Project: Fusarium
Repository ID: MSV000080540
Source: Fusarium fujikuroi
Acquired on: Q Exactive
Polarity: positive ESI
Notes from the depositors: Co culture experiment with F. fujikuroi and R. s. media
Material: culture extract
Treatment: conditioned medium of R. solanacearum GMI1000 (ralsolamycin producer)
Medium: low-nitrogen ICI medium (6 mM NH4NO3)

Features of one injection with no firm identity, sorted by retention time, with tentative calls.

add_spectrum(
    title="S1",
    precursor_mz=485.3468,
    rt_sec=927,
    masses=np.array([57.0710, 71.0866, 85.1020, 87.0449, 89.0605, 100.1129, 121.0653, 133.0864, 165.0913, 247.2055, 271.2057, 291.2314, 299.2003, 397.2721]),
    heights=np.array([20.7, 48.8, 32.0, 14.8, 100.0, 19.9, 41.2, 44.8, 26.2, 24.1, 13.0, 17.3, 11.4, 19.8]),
    ion=["C4H9+", "C5H11+", "C6H13+", "C4H7O2+", "", "", "", "", "C10H13O2+", "C17H27O+", "", "C19H31O2+", "", ""]
)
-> [M+H]+ of C27H48O7; a weak lead is CCCCCCCCCc1ccc(OCCOCCOCCOCCOCCOCCO)cc1 or something close to it. Confidence 0.52.
Structure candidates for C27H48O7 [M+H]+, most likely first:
  CCCCCCCCCc1ccc(OCCOCCOCCOCCOCCOCCO)cc1 (37%)
  CCCCCCCCCc1ccccc1OCCOCCOCCOCCOCCOCCO (5%)
  CCCCCCC(C)(C)c1ccc(OCCOCCOCCOCCOCCOCCO)cc1 (4%)
  something else (54%)

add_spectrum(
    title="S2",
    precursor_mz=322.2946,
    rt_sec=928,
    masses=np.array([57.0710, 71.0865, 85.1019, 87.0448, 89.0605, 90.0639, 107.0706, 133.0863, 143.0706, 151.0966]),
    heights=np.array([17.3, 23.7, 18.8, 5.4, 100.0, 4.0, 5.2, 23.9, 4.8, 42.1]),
    ion=["C4H9+", "C5H11+", "C6H13+", "C4H7O2+", "", "", "C4H11O3+", "", "", "C6H15O4+"]
)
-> Likely 2-[2-(2-undecoxyethoxy)ethoxy]ethanol, CCCCCCCCCCCOCCOCCOCCO or a close isomer (C17H36O4, [M+NH4]+). Confidence 0.72.
Structure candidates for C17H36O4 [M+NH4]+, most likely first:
  2-[2-(2-undecoxyethoxy)ethoxy]ethanol, CCCCCCCCCCCOCCOCCOCCO (72%)
  something else (28%)

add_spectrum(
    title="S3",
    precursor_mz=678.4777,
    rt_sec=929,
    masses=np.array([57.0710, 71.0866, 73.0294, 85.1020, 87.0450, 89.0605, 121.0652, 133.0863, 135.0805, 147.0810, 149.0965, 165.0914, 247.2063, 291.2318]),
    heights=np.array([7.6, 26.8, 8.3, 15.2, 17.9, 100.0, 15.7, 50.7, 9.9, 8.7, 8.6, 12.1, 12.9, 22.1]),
    ion=["C4H9+", "C5H11+", "C3H5O2+", "C6H13+", "C4H7O2+", "C4H9O2+", "", "C6H13O3+", "", "C10H11O+", "C10H13O+", "C10H13O2+", "C17H27O+", "C19H31O2+"]
)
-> [M+NH4]+ of C35H64O11; a weak lead is CCCCCCCCCc1ccc(OCCOCCOCCOCCOCCOCCOCCOCCOCCOCCO)cc1 or something close to it. Confidence 0.52.
Structure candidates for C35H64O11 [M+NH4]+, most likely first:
  CCCCCCCCCc1ccc(OCCOCCOCCOCCOCCOCCOCCOCCOCCOCCO)cc1 (17%)
  CCCCCCC(C)(C)c1ccc(OCCOCCOCCOCCOCCOCCOCCOCCOCCOCCO)cc1 (14%)
  CC(C)CC(C)CC(C)c1ccc(OCCOCCOCCOCCOCCOCCOCCOCCOCCOCCO)cc1 (6%)
  something else (63%)

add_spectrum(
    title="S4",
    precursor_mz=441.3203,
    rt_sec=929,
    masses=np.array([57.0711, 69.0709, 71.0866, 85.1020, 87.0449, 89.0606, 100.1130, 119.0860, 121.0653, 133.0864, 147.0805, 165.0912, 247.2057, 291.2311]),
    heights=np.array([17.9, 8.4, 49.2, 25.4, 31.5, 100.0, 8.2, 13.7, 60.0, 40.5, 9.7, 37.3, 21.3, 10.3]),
    ion=["", "C5H9+", "C5H11+", "C6H13+", "C4H7O2+", "", "", "C9H11+", "", "", "C10H11O+", "C10H13O2+", "C17H27O+", ""]
)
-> [M+H]+ of C25H44O6; a weak lead is CCCCCCCCCc1ccc(OCCOCCOCCOCCOCCO)cc1 or something close to it. Class: Phenol ethers. Confidence 0.52.
Structure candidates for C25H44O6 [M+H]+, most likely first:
  CCCCCCCCCc1ccc(OCCOCCOCCOCCOCCO)cc1 (41%)
  something else (59%)

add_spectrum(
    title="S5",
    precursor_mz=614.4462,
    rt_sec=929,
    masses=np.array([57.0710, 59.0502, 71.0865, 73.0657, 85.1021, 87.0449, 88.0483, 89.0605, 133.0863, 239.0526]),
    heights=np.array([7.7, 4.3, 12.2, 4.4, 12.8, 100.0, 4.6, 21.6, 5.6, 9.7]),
    ion=["C4H9+", "C3H7O+", "C5H11+", "C4H9O+", "C6H13+", "C4H7O2+", "", "C4H9O2+", "C6H13O3+", ""]
)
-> [M+NH4]+ of C30H60O11; a weak lead is CCCCCCCCCCOCCOCCOCCOCCOCCOCCOCCOCCOCCOC(C)=O or something close to it. Confidence 0.52.
Structure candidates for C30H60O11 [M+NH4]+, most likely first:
  CCCCCCCCCCOCCOCCOCCOCCOCCOCCOCCOCCOCCOC(C)=O (52%)
  CCCCCCCCCCOCCOCCOCCOCCOCCOCCOCCOCCOCCC(=O)OC (4%)
  something else (44%)

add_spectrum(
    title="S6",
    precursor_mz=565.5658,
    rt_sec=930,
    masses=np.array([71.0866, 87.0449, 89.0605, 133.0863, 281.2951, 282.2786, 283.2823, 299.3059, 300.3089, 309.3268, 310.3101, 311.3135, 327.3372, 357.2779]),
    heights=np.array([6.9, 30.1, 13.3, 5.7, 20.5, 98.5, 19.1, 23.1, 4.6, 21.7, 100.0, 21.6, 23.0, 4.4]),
    ion=["C5H11+", "C4H7O2+", "", "", "C18H37N2+", "C18H36NO+", "", "C18H39N2O+", "", "C20H41N2+", "C20H40NO+", "", "C20H43N2O+", ""]
)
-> Likely N-[2-(hexadecanoylamino)ethyl]octadecanamide, CCCCCCCCCCCCCCCCCC(=O)NCCNC(=O)CCCCCCCCCCCCCCC or a close isomer (C36H72N2O2, [M+H]+). Confidence 0.72.
Structure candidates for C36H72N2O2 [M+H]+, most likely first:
  N-[2-(hexadecanoylamino)ethyl]octadecanamide, CCCCCCCCCCCCCCCCCC(=O)NCCNC(=O)CCCCCCCCCCCCCCC (72%)
  something else (28%)

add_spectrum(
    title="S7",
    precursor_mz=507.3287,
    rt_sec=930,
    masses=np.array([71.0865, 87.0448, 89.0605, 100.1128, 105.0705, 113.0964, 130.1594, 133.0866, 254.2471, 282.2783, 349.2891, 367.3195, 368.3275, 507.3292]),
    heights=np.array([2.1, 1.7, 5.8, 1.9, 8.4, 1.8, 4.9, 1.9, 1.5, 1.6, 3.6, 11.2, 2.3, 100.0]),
    ion=["C5H11+", "C4H7O2+", "", "", "C8H9+", "C7H13O+", "", "", "", "", "", "C21H44NaO3+", "", "C27H48NaO7+ (precursor)"]
)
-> [M+Na]+ of C27H48O7; a weak lead is CCCCCCCCCc1ccc(OCCOCCOCCOCCOCCOCCO)cc1 or something close to it. Another ion of the same compound would help confirm this. Confidence 0.52.

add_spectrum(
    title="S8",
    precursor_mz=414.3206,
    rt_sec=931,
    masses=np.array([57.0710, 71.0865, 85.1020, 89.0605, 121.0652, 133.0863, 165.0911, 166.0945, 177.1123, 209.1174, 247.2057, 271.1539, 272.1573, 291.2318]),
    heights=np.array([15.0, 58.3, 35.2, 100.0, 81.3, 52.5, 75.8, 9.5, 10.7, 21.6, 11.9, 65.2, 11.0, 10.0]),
    ion=["C4H9+", "C5H11+", "C6H13+", "", "", "", "C10H13O2+", "", "", "C12H17O3+", "", "C14H23O5+", "", ""]
)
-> Ion C23H44NO5+, likely [M+NH4]+ of C23H40O5; structure open. Confidence 0.97.
Structure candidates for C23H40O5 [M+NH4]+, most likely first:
  CCCCCCC(C)(C)c1ccc(OCCOCCOCCOCCO)cc1 (30%)
  something else (70%)

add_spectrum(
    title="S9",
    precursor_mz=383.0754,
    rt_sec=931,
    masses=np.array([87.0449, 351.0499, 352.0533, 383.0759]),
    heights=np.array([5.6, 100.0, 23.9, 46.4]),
    ion=["C4H7O2+", "C19H11O7+ loss of CH4O", "", "C20H15O8+ (precursor)"]
)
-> Tentative composition C20H15O8+. Confidence 0.70.

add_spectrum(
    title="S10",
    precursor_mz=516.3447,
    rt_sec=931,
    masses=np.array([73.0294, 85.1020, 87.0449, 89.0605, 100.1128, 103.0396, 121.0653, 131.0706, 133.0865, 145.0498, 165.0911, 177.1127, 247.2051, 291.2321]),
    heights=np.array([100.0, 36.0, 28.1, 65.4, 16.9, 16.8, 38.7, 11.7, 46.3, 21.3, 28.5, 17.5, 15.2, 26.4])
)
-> Low-mass fragments fit 133.0865 C6H13O3+, 103.0396 C4H7O3+, 100.1128 C6H14N+, 89.0605 C4H9O2+, 87.0449 C4H7O2+, 85.1020 C6H13+, 73.0294 C3H5O2+. Commonly read as 133.0865 (polyethylene glycol unit), 89.0605 (polyethylene glycol unit), though other structures fit. Formula: undetermined. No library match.

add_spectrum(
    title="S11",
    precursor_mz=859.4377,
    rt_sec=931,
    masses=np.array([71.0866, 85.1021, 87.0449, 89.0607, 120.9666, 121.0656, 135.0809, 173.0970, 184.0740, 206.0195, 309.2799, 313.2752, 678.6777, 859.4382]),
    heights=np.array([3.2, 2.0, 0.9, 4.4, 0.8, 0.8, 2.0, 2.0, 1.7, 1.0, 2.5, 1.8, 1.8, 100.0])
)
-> Low-mass fragments fit 89.0607 C4H9O2+, 87.0449 C4H7O2+, 85.1021 C6H13+, 71.0866 C5H11+. Commonly read as 89.0607 (polyethylene glycol unit), though other structures fit. Formula: undetermined. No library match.

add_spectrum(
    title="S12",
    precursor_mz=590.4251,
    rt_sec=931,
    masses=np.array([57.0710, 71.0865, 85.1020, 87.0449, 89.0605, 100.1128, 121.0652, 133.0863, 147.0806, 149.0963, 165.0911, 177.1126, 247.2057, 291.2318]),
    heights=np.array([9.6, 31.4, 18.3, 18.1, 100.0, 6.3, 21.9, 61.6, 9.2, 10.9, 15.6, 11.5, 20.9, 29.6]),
    ion=["C4H9+", "C5H11+", "C6H13+", "C4H7O2+", "", "", "", "", "C10H11O+", "C10H13O+", "C10H13O2+", "", "C17H27O+", "C19H31O2+"]
)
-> [M+NH4]+ of C31H56O9; a weak lead is CCCCCCCCCc1ccc(OCCOCCOCCOCCOCCOCCOCCOCCO)cc1 or something close to it. Confidence 0.53.
Structure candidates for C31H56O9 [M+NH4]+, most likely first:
  CCCCCCCCCc1ccc(OCCOCCOCCOCCOCCOCCOCCOCCO)cc1 (42%)
  CCCCCCC(C)(C)c1ccc(OCCOCCOCCOCCOCCOCCOCCOCCO)cc1 (7%)
  CCC(C)CCC(CC)c1ccc(OCCOCCOCCOCCOCCOCCOCCOCCO)cc1 (3%)
  something else (48%)

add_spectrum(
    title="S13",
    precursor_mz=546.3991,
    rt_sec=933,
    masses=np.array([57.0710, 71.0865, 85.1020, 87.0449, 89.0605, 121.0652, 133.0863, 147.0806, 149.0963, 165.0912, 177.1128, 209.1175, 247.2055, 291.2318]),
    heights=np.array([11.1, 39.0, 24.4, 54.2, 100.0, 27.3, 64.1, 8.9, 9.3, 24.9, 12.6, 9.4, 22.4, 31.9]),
    ion=["C4H9+", "C5H11+", "C6H13+", "C4H7O2+", "", "", "", "C10H11O+", "C10H13O+", "C10H13O2+", "", "C12H17O3+", "C17H27O+", "C19H31O2+"]
)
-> [M+NH4]+ of C29H52O8; a weak lead is CCCCCCCCCc1ccc(OCCOCCOCCOCCOCCOCCOCCO)cc1 or something close to it. Class: Benzene and substituted derivatives. Confidence 0.52.
Structure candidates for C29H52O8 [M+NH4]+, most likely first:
  CCCCCCCCCc1ccc(OCCOCCOCCOCCOCCOCCOCCO)cc1 (22%)
  CCCCCCC(C)(C)c1ccc(OCCOCCOCCOCCOCCOCCOCCO)cc1 (18%)
  something else (60%)

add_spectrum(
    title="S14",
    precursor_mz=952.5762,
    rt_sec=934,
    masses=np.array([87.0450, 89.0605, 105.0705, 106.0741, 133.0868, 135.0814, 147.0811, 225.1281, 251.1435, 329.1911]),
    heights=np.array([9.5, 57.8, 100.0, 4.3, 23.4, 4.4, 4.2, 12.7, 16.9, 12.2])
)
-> Low-mass fragments fit 133.0868 C6H13O3+, 105.0705 C8H9+, 89.0605 C4H9O2+, 87.0450 C4H7O2+. Commonly read as 133.0868 (polyethylene glycol unit), 89.0605 (polyethylene glycol unit), though other structures fit. Formula: undetermined. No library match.

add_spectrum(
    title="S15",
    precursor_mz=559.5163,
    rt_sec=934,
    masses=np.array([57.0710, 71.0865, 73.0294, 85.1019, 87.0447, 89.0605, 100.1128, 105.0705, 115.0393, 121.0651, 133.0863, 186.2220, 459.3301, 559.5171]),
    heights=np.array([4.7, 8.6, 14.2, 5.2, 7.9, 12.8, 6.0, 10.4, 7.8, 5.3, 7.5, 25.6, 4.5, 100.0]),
    ion=["C4H9+", "C5H11+", "C3H5O2+", "C6H13+", "C4H7O2+", "", "C6H14N+", "C8H9+", "", "", "", "C12H28N+", "", "C34H68N2NaO2+ (precursor)"]
)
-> Tentative composition C34H68N2NaO2+. Another ion of the same compound would help confirm this. Confidence 0.55.

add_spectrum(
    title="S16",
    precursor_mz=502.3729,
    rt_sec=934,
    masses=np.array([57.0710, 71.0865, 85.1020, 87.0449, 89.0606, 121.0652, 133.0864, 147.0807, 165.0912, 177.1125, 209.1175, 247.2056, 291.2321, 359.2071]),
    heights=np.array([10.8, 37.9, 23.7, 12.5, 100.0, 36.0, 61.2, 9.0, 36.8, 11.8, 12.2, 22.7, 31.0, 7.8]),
    ion=["C4H9+", "C5H11+", "C6H13+", "C4H7O2+", "", "", "", "C10H11O+", "C10H13O2+", "", "C12H17O3+", "C17H27O+", "", "C18H31O7+"]
)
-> [M+NH4]+ of C27H48O7; a weak lead is CCCCCCCCCc1ccc(OCCOCCOCCOCCOCCOCCO)cc1 or something close to it. Confidence 0.52.
Structure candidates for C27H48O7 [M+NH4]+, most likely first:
  CCCCCCCCCc1ccc(OCCOCCOCCOCCOCCOCCO)cc1 (40%)
  CCCCCCC(C)(C)c1ccc(OCCOCCOCCOCCOCCOCCO)cc1 (15%)
  CCCCCCCCCc1ccccc1OCCOCCOCCOCCOCCOCCO (5%)
  something else (40%)

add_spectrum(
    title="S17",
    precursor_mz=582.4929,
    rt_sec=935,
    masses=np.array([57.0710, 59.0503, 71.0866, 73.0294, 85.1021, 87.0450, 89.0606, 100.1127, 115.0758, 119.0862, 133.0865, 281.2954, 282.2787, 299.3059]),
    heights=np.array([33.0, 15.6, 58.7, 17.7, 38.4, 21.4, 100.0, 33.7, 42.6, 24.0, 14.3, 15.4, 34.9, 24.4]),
    ion=["C4H9+", "C3H7O+", "C5H11+", "C3H5O2+", "C6H13+", "C4H7O2+", "", "", "C6H11O2+", "C9H11+", "", "", "C18H36NO+", ""]
)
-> Tentative composition C31H68NO8+. Confidence 0.90.

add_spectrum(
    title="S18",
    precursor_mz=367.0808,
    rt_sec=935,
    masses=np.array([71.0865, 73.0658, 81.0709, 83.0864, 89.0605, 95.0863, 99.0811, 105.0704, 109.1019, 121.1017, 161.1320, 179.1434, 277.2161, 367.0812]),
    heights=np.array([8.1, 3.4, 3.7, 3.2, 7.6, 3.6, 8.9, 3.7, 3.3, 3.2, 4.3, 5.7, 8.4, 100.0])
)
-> Tentative composition C20H15O7+. A better scan would help confirm this.

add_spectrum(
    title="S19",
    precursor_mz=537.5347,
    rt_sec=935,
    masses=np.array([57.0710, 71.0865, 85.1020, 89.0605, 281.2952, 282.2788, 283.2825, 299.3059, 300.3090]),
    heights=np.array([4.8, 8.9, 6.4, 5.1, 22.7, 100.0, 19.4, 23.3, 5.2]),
    ion=["C4H9+", "C5H11+", "C6H13+", "", "C18H37N2+", "C18H36NO+", "", "C18H39N2O+", ""]
)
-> [M+H]+ of C34H68N2O2; a weak lead is N-[2-(hexadecanoylamino)ethyl]hexadecanamide, CCCCCCCCCCCCCCCC(=O)NCCNC(=O)CCCCCCCCCCCCCCC or something close to it. Confidence 0.66.
Structure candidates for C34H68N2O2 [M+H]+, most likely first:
  N-[2-(hexadecanoylamino)ethyl]hexadecanamide, CCCCCCCCCCCCCCCC(=O)NCCNC(=O)CCCCCCCCCCCCCCC (66%)
  something else (34%)

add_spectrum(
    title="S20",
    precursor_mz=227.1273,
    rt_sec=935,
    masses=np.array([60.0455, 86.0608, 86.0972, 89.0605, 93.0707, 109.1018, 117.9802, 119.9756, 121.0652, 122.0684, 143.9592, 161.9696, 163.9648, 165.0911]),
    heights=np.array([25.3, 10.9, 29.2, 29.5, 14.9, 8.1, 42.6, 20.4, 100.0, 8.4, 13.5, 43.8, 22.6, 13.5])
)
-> Low-mass fragments fit 109.1018 C8H13+, 93.0707 C7H9+, 89.0605 C4H9O2+, 86.0972 C5H12N+. Commonly read as 89.0605 (polyethylene glycol unit), 86.0972 (leucine or isoleucine immonium), though other structures fit. Formula: undetermined. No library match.

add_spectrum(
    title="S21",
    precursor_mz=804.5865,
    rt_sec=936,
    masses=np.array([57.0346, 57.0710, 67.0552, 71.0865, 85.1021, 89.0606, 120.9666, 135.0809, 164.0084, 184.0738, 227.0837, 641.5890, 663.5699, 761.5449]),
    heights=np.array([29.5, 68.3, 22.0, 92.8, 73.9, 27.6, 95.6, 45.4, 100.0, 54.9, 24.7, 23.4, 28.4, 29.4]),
    ion=["C3H5O+", "C4H9+", "C5H7+", "C5H11+", "C6H13+", "", "", "", "C2H8NNaO4P+", "", "", "", "C43H76NaO3+", "C43H79NaO7P+ loss of C2H5N"]
)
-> Tentative composition C45H84NNaO7P+. Confidence 0.84.

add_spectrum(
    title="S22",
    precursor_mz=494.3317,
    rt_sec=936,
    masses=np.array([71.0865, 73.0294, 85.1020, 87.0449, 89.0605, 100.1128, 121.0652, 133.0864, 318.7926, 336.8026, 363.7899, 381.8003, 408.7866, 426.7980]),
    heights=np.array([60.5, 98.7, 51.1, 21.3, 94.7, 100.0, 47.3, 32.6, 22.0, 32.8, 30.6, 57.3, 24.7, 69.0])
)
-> Low-mass fragments fit 133.0864 C6H13O3+, 100.1128 C6H14N+, 89.0605 C4H9O2+, 87.0449 C4H7O2+, 85.1020 C6H13+, 73.0294 C3H5O2+, 71.0865 C5H11+. Commonly read as 133.0864 (polyethylene glycol unit), 89.0605 (polyethylene glycol unit), though other structures fit. Tentative formulas, best first: C24H48NO9+ (score 0.39, explains 67%). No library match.

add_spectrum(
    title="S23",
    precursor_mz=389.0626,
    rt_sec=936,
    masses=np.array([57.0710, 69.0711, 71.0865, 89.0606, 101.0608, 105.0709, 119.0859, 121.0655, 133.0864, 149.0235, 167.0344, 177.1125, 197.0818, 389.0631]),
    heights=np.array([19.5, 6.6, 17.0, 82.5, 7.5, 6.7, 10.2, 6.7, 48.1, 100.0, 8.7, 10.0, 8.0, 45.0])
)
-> Tentative composition C20H14NaO7+. Another ion of the same compound would help confirm this.

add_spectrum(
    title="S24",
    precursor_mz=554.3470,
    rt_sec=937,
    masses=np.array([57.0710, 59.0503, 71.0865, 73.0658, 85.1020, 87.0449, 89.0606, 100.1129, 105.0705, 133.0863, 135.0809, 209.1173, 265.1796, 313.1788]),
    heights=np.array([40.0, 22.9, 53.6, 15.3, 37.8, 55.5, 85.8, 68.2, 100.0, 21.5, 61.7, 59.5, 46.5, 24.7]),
    ion=["C4H9+", "C3H7O+", "C5H11+", "C4H9O+", "C6H13+", "C4H7O2+", "", "", "C8H9+", "", "", "C12H17O3+", "C16H25O3+", ""]
)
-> Tentative composition C33H48NO6+. Confidence 0.77.

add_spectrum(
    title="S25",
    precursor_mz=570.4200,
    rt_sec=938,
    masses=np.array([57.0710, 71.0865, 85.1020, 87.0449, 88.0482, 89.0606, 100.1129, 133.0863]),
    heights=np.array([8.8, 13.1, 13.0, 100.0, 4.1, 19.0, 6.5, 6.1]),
    ion=["C4H9+", "C5H11+", "C6H13+", "C4H7O2+", "", "C4H9O2+", "", "C6H13O3+"]
)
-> [M+NH4]+ of C28H56O10; a weak lead is CCCCCCCCCCOCCOCCOCCOCCOCCOCCOCCOCCOC(C)=O or something close to it. Confidence 0.63.
Structure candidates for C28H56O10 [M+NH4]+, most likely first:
  CCCCCCCCCCOCCOCCOCCOCCOCCOCCOCCOCCOC(C)=O (63%)
  something else (37%)

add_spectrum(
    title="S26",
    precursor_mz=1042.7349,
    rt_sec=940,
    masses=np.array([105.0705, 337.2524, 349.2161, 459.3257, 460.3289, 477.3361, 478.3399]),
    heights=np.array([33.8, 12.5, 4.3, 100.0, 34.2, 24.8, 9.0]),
    ion=["C8H9+", "C24H33O+", "C24H29O2+", "C32H43O2+", "", "C32H45O3+", ""]
)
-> Ion C64H100NO10+, likely [2M+NH4]+ of C32H48O5; structure open. Another ion of the same compound would help confirm this. Confidence 0.75.

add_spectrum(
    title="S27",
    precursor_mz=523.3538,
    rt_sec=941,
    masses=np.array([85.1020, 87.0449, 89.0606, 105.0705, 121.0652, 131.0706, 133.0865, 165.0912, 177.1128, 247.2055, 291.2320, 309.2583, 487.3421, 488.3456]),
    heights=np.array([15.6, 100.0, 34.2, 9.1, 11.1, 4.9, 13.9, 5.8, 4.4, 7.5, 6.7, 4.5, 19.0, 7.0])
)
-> Low-mass fragments fit 133.0865 C6H13O3+, 105.0705 C8H9+, 89.0606 C4H9O2+, 87.0449 C4H7O2+, 85.1020 C6H13+. Commonly read as 89.0606 (polyethylene glycol unit), though other structures fit. Formula: undetermined. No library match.

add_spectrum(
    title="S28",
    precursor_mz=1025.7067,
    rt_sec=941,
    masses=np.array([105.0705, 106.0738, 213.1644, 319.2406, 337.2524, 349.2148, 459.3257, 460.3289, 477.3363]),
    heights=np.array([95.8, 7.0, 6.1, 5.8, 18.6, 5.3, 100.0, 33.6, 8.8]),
    ion=["C8H9+", "", "C16H21+", "", "C24H33O+", "", "C32H43O2+", "", "C32H45O3+"]
)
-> Tentative composition C64H97O10+. Class: Steroids and steroid derivatives. Confidence 0.87.
Structure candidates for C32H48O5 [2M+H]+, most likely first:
  CC(CCC(=O)OCCc1ccccc1)C1CCC2C3C(O)CC4CC(O)CCC4(C)C3CC(O)C12C (in silico) (12%)
  Cc1ccc(COC(=O)CCC(C)C2CCC3C4C(O)CC5CC(O)CCC5(C)C4CC(O)C23C)cc1 (6%)
  something else (82%)

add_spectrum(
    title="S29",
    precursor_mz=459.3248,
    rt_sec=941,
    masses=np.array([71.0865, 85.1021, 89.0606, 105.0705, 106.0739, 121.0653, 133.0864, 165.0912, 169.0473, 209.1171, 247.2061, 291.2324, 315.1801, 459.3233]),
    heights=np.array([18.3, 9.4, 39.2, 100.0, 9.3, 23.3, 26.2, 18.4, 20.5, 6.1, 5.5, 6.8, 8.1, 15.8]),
    ion=["C5H11+", "C6H13+", "", "C8H9+", "", "", "", "C10H13O2+", "", "", "C17H27O+", "C19H31O2+", "", "C32H43O2+ (precursor)"]
)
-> Tentative composition C32H43O2+. Another ion of the same compound would help confirm this. Confidence 0.73.
